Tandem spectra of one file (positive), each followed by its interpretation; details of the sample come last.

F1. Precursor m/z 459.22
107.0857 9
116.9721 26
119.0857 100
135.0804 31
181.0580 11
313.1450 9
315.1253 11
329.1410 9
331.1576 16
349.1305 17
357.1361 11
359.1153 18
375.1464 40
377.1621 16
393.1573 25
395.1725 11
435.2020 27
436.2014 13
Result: By mass alone: 135.0804 C9H11O+, 119.0857 C9H11+, 107.0857 C8H11+. No confident formula. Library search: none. It comes off at 4.9 min.

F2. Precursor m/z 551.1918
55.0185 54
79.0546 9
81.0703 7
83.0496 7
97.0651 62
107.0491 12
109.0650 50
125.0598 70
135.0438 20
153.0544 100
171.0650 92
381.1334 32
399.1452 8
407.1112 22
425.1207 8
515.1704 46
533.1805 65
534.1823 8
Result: By mass alone: 153.0544 C8H9O3+, 125.0598 C7H9O2+, 109.0650 C7H9O+, 107.0491 C7H7O+, 97.0651 C6H9O+, 83.0496 C5H7O+, 81.0703 C6H9+, 79.0546 C6H7+. No confident formula. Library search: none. It comes off at 5.0 min.

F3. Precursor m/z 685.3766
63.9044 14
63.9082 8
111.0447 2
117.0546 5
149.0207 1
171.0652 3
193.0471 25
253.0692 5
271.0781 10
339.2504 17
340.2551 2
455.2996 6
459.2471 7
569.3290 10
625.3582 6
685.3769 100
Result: By mass alone: 117.0546 C5H9O3+, 111.0447 C6H7O2+. No confident formula. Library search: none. It comes off at 5.8 min.

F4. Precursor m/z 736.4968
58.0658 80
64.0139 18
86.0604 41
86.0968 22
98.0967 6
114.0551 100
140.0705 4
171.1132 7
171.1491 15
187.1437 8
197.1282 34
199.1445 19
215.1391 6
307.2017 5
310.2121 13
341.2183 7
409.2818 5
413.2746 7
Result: By mass alone: 171.1491 C9H19N2O+, 171.1132 C8H15N2O2+, 114.0551 C5H8NO2+, 98.0967 C6H12N+, 86.0968 C5H12N+, 86.0604 C4H8NO+, 58.0658 C3H8N+. Often a marker: 86.0968 (leucine or isoleucine immonium); isomers are possible. No confident formula. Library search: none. It comes off at 5.2 min.

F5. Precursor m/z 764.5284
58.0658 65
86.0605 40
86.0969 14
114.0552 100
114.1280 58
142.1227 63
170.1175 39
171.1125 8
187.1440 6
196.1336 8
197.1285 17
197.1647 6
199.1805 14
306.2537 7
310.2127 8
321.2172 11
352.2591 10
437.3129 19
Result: By mass alone: 170.1175 C9H16NO2+, 142.1227 C8H16NO+, 114.1280 C7H16N+, 114.0552 C5H8NO2+, 86.0969 C5H12N+, 86.0605 C4H8NO+. No confident formula. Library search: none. It comes off at 5.8 min.

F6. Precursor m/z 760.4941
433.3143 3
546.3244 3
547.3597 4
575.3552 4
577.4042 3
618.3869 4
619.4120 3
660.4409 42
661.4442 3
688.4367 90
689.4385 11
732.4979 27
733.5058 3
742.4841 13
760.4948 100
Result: No confident formula. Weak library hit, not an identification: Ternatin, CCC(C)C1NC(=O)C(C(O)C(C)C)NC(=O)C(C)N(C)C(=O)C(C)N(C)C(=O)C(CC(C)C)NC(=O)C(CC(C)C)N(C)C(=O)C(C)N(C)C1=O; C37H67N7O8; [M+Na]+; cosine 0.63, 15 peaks. It comes off at 5.4 min.

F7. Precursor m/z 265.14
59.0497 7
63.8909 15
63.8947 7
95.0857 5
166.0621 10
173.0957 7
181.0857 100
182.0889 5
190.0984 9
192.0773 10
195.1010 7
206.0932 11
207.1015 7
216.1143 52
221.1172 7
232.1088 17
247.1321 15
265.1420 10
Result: By mass alone: 95.0857 C7H11+, 59.0497 C3H7O+. No confident formula. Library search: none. It comes off at 5.3 min.

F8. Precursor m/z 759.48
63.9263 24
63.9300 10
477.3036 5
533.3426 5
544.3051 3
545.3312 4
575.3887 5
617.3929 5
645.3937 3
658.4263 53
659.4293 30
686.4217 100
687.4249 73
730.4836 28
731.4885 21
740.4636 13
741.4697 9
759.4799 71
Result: Likely Comptonellin B, C=CC(C)CC1NC(=O)C(CC(C)C)NC(=O)C(C)N(C)C(=O)C(C(C)CC)NC(=O)C(C(O)C(C)C)NC(=O)C(C)N(C)C(=O)C(C)N(C)C1=O or a close isomer (C37H65N7O8, [M+Na]+). The selected precursor is its M+1 isotope peak. It comes off at 5.2 min.

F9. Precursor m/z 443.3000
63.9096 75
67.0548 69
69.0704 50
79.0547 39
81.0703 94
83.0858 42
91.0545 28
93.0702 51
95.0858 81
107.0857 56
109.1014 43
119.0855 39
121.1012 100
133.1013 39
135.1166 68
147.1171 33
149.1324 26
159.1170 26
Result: By mass alone: 159.1170 C12H15+, 149.1324 C11H17+, 147.1171 C11H15+, 135.1166 C10H15+, 133.1013 C10H13+, 121.1012 C9H13+, 119.0855 C9H11+, 109.1014 C8H13+, 107.0857 C8H11+, 95.0858 C7H11+, 93.0702 C7H9+, 91.0545 C7H7+, 83.0858 C6H11+, 81.0703 C6H9+, 79.0547 C6H7+, 69.0704 C5H9+, 67.0548 C5H7+. Often a marker: 91.0545 (benzyl or tropylium); isomers are possible. No confident formula. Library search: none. It comes off at 4.9 min.

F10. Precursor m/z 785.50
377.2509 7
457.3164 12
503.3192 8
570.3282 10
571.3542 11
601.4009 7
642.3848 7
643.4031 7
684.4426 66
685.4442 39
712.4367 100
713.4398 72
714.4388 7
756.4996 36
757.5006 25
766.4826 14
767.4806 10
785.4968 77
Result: Likely formula C39H67N7O8 ([M+Na]+, ion C39H67N7NaO8+). The selected precursor is its M+1 isotope peak. It comes off at 5.6 min.

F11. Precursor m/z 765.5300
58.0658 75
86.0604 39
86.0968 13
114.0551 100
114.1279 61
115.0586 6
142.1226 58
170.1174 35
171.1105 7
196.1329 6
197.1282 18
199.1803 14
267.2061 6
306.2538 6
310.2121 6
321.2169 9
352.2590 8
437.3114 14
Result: Tentatively Comptonellin C, C=CC(C)CC1NC(=O)C(CC(C)CC)N(C)C(=O)C(C)N(C)C(=O)C(C(C)CC)NC(=O)C(C(O)C(C)C)NC(=O)C(C)N(C)C(=O)C(C)N(C)C1=O or a related isomer (C39H69N7O8, [M+H]+). The selected precursor is its M+1 isotope peak. It comes off at 5.8 min.

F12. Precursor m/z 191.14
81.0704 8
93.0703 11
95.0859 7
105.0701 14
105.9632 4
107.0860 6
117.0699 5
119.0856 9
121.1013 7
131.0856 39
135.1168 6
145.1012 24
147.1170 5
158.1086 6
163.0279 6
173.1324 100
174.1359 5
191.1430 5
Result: By mass alone: 147.1170 C11H15+, 145.1012 C11H13+, 135.1168 C10H15+, 131.0856 C10H11+, 121.1013 C9H13+, 119.0856 C9H11+, 117.0699 C9H9+, 95.0859 C7H11+, 81.0704 C6H9+. No confident formula. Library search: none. It comes off at 5.6 min.

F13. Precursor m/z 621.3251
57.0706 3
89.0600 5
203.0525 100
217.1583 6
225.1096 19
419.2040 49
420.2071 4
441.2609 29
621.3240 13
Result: No confident formula. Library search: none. It comes off at 6.0 min.

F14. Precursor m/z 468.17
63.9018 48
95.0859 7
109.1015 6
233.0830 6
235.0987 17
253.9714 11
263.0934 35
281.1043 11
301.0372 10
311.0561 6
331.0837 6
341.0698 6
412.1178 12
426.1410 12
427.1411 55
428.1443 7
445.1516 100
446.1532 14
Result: By mass alone: 109.1015 C8H13+, 95.0859 C7H11+. No confident formula. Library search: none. It comes off at 5.6 min.

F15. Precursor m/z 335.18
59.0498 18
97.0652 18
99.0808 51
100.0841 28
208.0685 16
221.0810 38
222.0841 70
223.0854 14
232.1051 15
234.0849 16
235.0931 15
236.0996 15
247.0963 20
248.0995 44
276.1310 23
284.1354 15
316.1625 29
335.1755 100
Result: By mass alone: 99.0808 C6H11O+, 97.0652 C6H9O+, 59.0498 C3H7O+. No confident formula. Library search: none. It comes off at 4.8 min.

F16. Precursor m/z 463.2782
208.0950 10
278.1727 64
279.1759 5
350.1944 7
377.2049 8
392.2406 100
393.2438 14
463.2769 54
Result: No confident formula. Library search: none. It comes off at 5.9 min.

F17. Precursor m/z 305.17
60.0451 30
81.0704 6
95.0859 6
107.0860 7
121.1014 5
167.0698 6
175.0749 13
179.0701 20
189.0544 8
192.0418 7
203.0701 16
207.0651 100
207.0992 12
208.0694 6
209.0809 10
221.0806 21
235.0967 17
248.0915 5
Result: By mass alone: 121.1014 C9H13+, 107.0860 C8H11+, 95.0859 C7H11+, 81.0704 C6H9+, 60.0451 C2H6NO+. No confident formula. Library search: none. It comes off at 4.8 min.

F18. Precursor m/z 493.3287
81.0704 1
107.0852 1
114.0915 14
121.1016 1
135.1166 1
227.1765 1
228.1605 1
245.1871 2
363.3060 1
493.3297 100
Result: By mass alone: 135.1166 C10H15+, 121.1016 C9H13+, 114.0915 C6H12NO+, 107.0852 C8H11+, 81.0704 C6H9+. No confident formula. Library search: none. It comes off at 4.8 min.

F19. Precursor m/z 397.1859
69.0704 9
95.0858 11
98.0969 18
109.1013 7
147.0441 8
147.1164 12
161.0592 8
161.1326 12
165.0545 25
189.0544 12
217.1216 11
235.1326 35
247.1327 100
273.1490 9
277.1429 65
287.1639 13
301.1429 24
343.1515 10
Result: By mass alone: 161.1326 C12H17+, 147.1164 C11H15+, 109.1013 C8H13+, 98.0969 C6H12N+, 95.0858 C7H11+, 69.0704 C5H9+. No confident formula. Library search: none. It comes off at 5.7 min.

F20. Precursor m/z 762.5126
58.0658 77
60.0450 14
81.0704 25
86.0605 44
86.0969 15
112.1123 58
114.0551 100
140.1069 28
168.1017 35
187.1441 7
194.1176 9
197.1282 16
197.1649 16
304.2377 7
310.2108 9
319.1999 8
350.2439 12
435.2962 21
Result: By mass alone: 140.1069 C8H14NO+, 114.0551 C5H8NO2+, 112.1123 C7H14N+, 86.0969 C5H12N+, 86.0605 C4H8NO+, 81.0704 C6H9+, 60.0450 C2H6NO+, 58.0658 C3H8N+. Often a marker: 86.0969 (leucine or isoleucine immonium); isomers are possible. No confident formula. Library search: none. It comes off at 5.6 min.

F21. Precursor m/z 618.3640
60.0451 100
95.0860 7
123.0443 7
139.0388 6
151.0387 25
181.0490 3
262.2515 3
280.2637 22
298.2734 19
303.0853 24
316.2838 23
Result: By mass alone: 139.0388 C7H7O3+, 123.0443 C7H7O2+, 95.0860 C7H11+, 60.0451 C2H6NO+. No confident formula. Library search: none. It comes off at 4.9 min.

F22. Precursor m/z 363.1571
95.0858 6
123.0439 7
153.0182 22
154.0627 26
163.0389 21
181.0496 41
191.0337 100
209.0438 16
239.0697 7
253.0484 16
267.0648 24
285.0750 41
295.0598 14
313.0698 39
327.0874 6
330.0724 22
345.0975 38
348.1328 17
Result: By mass alone: 123.0439 C7H7O2+, 95.0858 C7H11+. No confident formula. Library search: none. It comes off at 6.2 min.

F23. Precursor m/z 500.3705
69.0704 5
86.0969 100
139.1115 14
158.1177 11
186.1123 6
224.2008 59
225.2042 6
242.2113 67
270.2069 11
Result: By mass alone: 158.1177 C8H16NO2+, 139.1115 C9H15O+, 86.0969 C5H12N+, 69.0704 C5H9+. Often a marker: 86.0969 (leucine or isoleucine immonium); isomers are possible. No confident formula. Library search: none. It comes off at 6.2 min.

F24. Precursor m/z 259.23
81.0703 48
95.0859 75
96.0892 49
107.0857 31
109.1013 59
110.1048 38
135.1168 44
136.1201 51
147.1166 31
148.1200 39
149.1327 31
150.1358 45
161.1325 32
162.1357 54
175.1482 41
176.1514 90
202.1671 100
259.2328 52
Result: No confident formula. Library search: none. It comes off at 4.9 min.

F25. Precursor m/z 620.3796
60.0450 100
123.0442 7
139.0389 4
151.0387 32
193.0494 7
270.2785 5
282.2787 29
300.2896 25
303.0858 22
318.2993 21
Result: By mass alone: 123.0442 C7H7O2+, 60.0450 C2H6NO+. No confident formula. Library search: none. It comes off at 5.1 min.

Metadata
Source: Euphorbiaceae
MS platform: Q-Exactive Plus
Preparation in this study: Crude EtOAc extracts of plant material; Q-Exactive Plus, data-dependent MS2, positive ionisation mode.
Material: plant crude extract
Method: Q-Exactive Plus, ddMS2, positive mode
Setting: New Caledonia
Extract: ethyl acetate
Data set: New Caledonian Euphorbiaceae part1
Tags: euphorbiaceae, new-caledonia
